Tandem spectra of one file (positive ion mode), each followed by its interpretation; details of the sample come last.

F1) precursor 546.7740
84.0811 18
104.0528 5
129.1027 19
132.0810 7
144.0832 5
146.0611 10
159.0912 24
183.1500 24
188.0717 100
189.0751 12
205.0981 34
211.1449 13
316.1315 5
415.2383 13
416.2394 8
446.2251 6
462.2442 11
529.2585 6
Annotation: By mass alone: 159.0912 C10H11N2+, 132.0810 C9H10N+, 129.1027 C6H13N2O+, 84.0811 C5H10N+. No confident formula. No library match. Eluted at 2.7 min.

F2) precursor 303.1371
84.0440 50 C4H6NO+
86.0966 37 C5H12N+
98.0941 18
116.0540 16
126.0379 17 C6H8NS+
130.0654 19 C9H8N+
144.0493 44
144.1084 16
146.0610 20
148.0611 21 C5H10NO4+
154.1219 38 C9H16NO+
172.0438 21
172.0993 20 C11H12N2+•
190.0539 100 C7H12NO3S+
191.0575 18
233.0643 19
287.1456 17
303.1411 33
Annotation: Ion formula probably C13H23N2O4S+. Eluted at 2.6 min.

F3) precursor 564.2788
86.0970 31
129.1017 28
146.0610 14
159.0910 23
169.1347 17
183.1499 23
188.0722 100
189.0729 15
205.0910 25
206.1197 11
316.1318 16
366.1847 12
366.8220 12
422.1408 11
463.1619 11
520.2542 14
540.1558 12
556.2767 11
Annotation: By mass alone: 159.0910 C10H11N2+, 86.0970 C5H12N+. No confident formula. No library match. Eluted at 2.7 min.

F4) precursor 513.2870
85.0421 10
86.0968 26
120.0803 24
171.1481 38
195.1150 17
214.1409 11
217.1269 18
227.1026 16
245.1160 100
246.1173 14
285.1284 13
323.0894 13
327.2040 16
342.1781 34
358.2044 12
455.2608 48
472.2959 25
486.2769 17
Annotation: Neutral losses: HCN to 486.2769. By mass alone: 120.0803 C8H10N+, 86.0968 C5H12N+. No confident formula. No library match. Eluted at 2.9 min.

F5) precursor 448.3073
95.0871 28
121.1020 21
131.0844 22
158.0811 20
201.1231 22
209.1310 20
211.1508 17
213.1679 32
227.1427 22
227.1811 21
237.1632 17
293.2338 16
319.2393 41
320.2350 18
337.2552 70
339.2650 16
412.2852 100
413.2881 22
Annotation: Ion formula C26H42NO5+; adduct and structure open. Eluted at 4.2 min.

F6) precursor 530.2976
86.0965 10 C5H12N+
102.0587 4
120.0807 13 C8H10N+
127.0879 33
155.0830 42
156.0872 6
166.0849 5
183.1504 9
229.1547 100 C11H21N2O3+
230.1556 5
246.1302 4
253.1732 5
284.1398 8 C16H18N3O2+
302.1559 4
Annotation: [M+H]+ of C27H39N5O6; a weak lead is CCC(C)C(NC(=O)C1CCCN1C(=O)C(Cc1ccccc1)NC(=O)C1CCCN1C(=O)CN)C(=O)O or something close to it. Eluted at 2.8 min.
Chance of each structure for C27H39N5O6 [M+H]+: CCC(C)C(NC(=O)C1CCCN1C(=O)C(Cc1ccccc1)NC(=O)C1CCCN1C(=O)CN)C(=O)O (35%); CC(C)CC(NC(=O)C1CCCN1C(=O)C(Cc1ccccc1)NC(=O)C1CCCN1C(=O)CN)C(=O)O (18%); not listed (47%)

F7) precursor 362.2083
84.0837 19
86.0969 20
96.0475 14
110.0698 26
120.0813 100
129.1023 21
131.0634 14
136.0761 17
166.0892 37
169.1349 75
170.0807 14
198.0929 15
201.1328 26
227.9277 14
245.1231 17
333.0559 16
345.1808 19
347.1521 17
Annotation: Ion formula probably C19H28N3O4+. Eluted at 2.5 min.

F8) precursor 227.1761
86.0973 100 C5H12N+
92.0543 7
95.0844 5
98.0991 9
113.0380 5 C9H5+
114.0930 30
115.0912 4
117.9365 6
123.9479 5
128.9504 5
133.9497 6
143.9995 6
154.1594 29 C10H20N+ (loss of C2H3NO2)
154.9440 6
164.0276 6
174.0147 4
222.9406 4
227.1745 9 C12H23N2O2+ precursor
Annotation: Ion formula probably C12H23N2O2+. Class: Carboxylic acids and derivatives. Eluted at 3.2 min.

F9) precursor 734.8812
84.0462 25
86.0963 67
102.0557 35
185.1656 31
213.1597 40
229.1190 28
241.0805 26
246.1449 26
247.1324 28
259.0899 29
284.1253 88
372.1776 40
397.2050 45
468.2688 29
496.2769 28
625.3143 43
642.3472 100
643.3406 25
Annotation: By mass alone: 102.0557 C4H8NO2+, 86.0963 C5H12N+. No confident formula. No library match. Eluted at 2.8 min.

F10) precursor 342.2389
84.0820 33
86.0971 100 C5H12N+
98.0967 20 C6H12N+
110.0684 14
114.0925 16
115.0904 14
120.0805 28 C8H10N+
130.0659 14 C9H8N+
132.0787 15
183.1502 95 C10H19N2O+
195.1134 19 C10H15N2O2+
199.1812 17 C11H23N2O+
202.1059 23
209.0958 13
223.1101 13
229.1560 27 C11H21N2O3+
301.1030 14
335.0937 23
Annotation: Ion formula probably C17H32N3O4+. Eluted at 2.6 min.

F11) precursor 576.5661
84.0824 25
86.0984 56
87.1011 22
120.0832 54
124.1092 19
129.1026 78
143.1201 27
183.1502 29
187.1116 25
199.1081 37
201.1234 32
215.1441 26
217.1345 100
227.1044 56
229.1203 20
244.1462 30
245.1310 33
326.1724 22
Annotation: By mass alone: 129.1026 C6H13N2O+. No confident formula. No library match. Eluted at 2.6 min.

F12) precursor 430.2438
81.0685 14
84.0824 22
93.0679 8
115.0392 24 C5H7O3+
115.1196 10
123.1176 26 C9H15+
159.0629 22
160.0704 8
165.0422 9
198.1304 8
216.1224 100 C10H18NO4+
217.1280 22
242.1361 12
254.0968 8
329.1856 8
368.1914 10
368.9061 10
402.0289 11
Annotation: Ion formula probably C21H36NO8+. Eluted at 2.8 min.

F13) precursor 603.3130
84.0807 11 C5H10N+
86.0965 22 C5H12N+
120.0807 25 C8H10N+
132.0996 11
136.0778 14
159.1122 13 C7H15N2O2+
171.0757 32 C7H11N2O3+
183.1487 11 C10H19N2O+
211.1419 12 C9H17N5O+•
263.1396 100 C14H19N2O3+
264.1425 17
317.1537 10 C22H21O2+
320.1602 14 C16H22N3O4+
336.1546 9 C16H22N3O5+
337.1804 9 C22H25O3+
346.8876 9
433.2056 41
443.1304 10 C21H21N3O8+•
Annotation: Ion C29H43N6O8+, likely [M+H]+ of C29H42N6O8; structure open. Class: Carboxylic acids and derivatives. This scan alone may not settle the call. Eluted at 2.6 min.

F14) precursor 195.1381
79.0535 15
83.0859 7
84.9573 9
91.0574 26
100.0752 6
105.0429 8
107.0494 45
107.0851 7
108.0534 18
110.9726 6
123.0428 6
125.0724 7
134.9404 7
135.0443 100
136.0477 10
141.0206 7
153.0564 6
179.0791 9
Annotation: Ion formula C12H19O2+; adduct and structure open. This scan alone may not settle the call. Much of the strong signal is not assigned to this ion. Eluted at 4.1 min.

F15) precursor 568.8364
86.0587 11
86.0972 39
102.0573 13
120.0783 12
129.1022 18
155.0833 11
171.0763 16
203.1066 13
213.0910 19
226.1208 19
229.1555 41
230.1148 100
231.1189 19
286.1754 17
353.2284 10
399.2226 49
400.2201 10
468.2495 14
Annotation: By mass alone: 171.0763 C7H11N2O3+, 86.0972 C5H12N+. No confident formula. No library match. Eluted at 2.5 min.

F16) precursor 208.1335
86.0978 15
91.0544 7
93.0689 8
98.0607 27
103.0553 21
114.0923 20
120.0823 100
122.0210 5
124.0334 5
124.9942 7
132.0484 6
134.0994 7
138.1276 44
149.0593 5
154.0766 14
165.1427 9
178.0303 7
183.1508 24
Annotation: Ion formula C12H18NO2+; adduct and structure open. This scan alone may not settle the call. Eluted at 2.7 min.

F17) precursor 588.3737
84.0813 14 C5H10N+
86.0962 46 C5H12N+
101.0688 13
120.0803 18 C8H10N+
183.1534 30
199.1783 19
211.1441 70 C11H19N2O2+
217.1317 61
218.1521 13
245.1282 100 C14H17N2O2+
246.1335 13
325.2306 18
342.2329 19 C12H32N5O6+
358.2155 37 C22H30O4+•
359.2189 17
403.7728 13
430.6790 14
441.3066 18 C22H41N4O5+
Annotation: Ion formula probably C31H50N5O6+. Eluted at 3.2 min.
Chance of each structure for C31H49N5O6 [M+H]+: CCC(C)C(NC(=O)C(NC(=O)C1CCCN1C(=O)C(N)Cc1ccccc1)C(C)CC)C(=O)NC(C(=O)O)C(C)C (8%); CCC(C)C(NC(=O)C1CCCN1C(=O)C(N)Cc1ccccc1)C(=O)NC(CC(C)C)C(=O)NC(C(=O)O)C(C)C (6%); CCC(C)C(NC(=O)C1CCCN1C(=O)C(N)Cc1ccccc1)C(=O)NC(C(=O)NC(CC(C)C)C(=O)O)C(C)C (in silico) (3%); not listed (83%)

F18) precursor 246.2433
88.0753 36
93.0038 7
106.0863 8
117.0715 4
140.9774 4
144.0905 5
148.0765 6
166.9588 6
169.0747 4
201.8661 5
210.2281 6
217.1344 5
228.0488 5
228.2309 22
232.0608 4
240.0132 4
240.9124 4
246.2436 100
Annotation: Ion formula C14H32NO2+; adduct and structure open. Eluted at 3.7 min.

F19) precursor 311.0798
92.0505 26 C6H6N+ (*c1ccc(N)cc1)
108.0448 48 C6H6NO+
120.0553 4 C6H6N3+
141.0568 5
154.0635 10
155.0659 8
156.0109 46 C6H6NO2S+ (*S(=O)(=O)c1ccc(N)cc1)
156.0770 100 C6H10N3O2+ (*Nc1cc(OC)nc(OC)n1)
157.0157 10
157.0822 6
173.0573 9
218.0247 12 C9H6N4OS+•
230.0797 4
245.1030 14 C12H13N4O2+ (loss of H2O2S)
295.1044 7
311.0811 28 C12H15N4O4S+ precursor
Annotation: [M+H]+ of C12H14N4O4S, probably Sulfadimethoxine, COc1cc(NS(=O)(=O)c2ccc(N)cc2)nc(OC)n1. Class: Benzene and substituted derivatives. Eluted at 3.4 min.
Chance of each structure for C12H14N4O4S [M+H]+: Sulfadimethoxine, COc1cc(NS(=O)(=O)c2ccc(N)cc2)nc(OC)n1 (76%); sulphamoprine, COc1cc(OC)nc(NS(=O)(=O)c2ccc(N)cc2)n1 (9%); Sulfadoxine, COc1ncnc(NS(=O)(=O)c2ccc(N)cc2)c1OC (5%); not listed (10%)

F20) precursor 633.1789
85.0280 2 C4H5O2+
153.0180 2 C7H5O4+
177.0547 1 C10H9O3+
219.0186 1
303.0874 7 C16H15O6+
304.0913 2
325.0711 4 C18H13O6+
331.1006 15
332.0977 1
337.0526 2 C13H14NaO9+
341.0308 2
377.0516 2
476.1130 3 C17H25NaO14+•
483.1105 6
484.1124 2
487.1227 3
631.1594 2
633.1794 100 C28H34NaO15+ precursor
Annotation: Likely Hesperidin, COc1ccc(C2CC(=O)c3c(O)cc(OC4OC(COC5OC(C)C(O)C(O)C5O)C(O)C(O)C4O)cc3O2)cc1O or a close isomer (C28H34O15, [M+Na]+). Class: Flavonoids. Eluted at 2.9 min.
Chance of each structure for C28H34O15 [M+Na]+: Hesperidin, COc1ccc(C2CC(=O)c3c(O)cc(OC4OC(COC5OC(C)C(O)C(O)C5O)C(O)C(O)C4O)cc3O2)cc1O (30%); Neohesperidin, COc1ccc(C2CC(=O)c3c(O)cc(OC4OC(CO)C(O)C(O)C4OC4OC(C)C(O)C(O)C4O)cc3O2)cc1O (10%); COc1cc(C2CC(=O)c3c(O)cc(OC4OC(CO)C(O)C(O)C4OC4OC(C)C(O)C(O)C4O)cc3O2)ccc1O (4%); not listed (56%)

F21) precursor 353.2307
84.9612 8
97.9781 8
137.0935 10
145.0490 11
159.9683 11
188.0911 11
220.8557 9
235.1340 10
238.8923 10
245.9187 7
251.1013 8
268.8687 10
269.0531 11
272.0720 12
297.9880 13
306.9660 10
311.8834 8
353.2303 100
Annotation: Ion formula probably C20H33O5+. This scan alone may not settle the call. Eluted at 4.1 min.

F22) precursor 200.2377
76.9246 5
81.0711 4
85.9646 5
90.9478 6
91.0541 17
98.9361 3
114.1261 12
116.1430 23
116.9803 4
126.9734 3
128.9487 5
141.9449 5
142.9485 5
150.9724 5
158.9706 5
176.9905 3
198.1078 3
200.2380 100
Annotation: Ion formula probably C13H30N+. Eluted at 3.8 min.

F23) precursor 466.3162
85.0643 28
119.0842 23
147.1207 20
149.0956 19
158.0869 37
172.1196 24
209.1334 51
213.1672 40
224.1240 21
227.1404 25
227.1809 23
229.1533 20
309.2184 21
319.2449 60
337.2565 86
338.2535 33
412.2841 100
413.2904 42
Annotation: Ion formula C26H44NO6+; adduct and structure open. Eluted at 4.2 min.

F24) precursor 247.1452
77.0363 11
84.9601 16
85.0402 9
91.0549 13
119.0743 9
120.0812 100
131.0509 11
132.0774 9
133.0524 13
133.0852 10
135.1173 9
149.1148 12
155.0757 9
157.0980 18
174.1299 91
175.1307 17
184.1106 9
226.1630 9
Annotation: Ion formula C14H19N2O2+; adduct and structure open. This scan alone may not settle the call. Much of the strong signal is not assigned to this ion. Eluted at 3.0 min.

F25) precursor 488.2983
90.9776 1
119.0949 1
135.0860 1
137.0420 1
140.0718 1
269.0947 1
358.0054 1
369.8384 1
395.2575 1
412.2832 1
413.2638 9 C24H38NaO4+ (loss of C2H5NO2)
414.2711 3
416.1199 1
431.2793 2
452.0012 1
470.2876 12 C26H41NNaO5+ (loss of H2O)
471.2950 3 C26H42NNaO5+•
488.2995 100 C26H43NNaO6+ precursor
Annotation: Likely glycocholic acid, CC(CCC(=O)NCC(=O)O)C1CCC2C3C(O)CC4CC(O)CCC4(C)C3CC(O)C12C or a close isomer (C26H43NO6, [M+Na]+). Class: Steroids and steroid derivatives. Eluted at 4.2 min.
Chance of each structure for C26H43NO6 [M+Na]+: glycocholic acid, CC(CCC(=O)NCC(=O)O)C1CCC2C3C(O)CC4CC(O)CCC4(C)C3CC(O)C12C (37%); CC(CCC(=O)NCC(=O)O)C1CCC2C3CC(O)C4CC(O)CCC4(C)C3CC(O)C12C (11%); CC(CCC(=O)NCC(=O)O)C1CCC2C3(O)CCC4CC(O)CCC4(C)C3CC(O)C12C (5%); not listed (47%)

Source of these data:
Organism: Fusobacterium nucleatum
Mass spectrometer: maXis
Time: 72 h anaerobic incubation
Strain: Fusobacterium nucleatum CTI_01
Extract: methanol
Material: bacterial culture
Method: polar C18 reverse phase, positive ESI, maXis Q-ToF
Medium: fecal culture medium with bile salts
Study: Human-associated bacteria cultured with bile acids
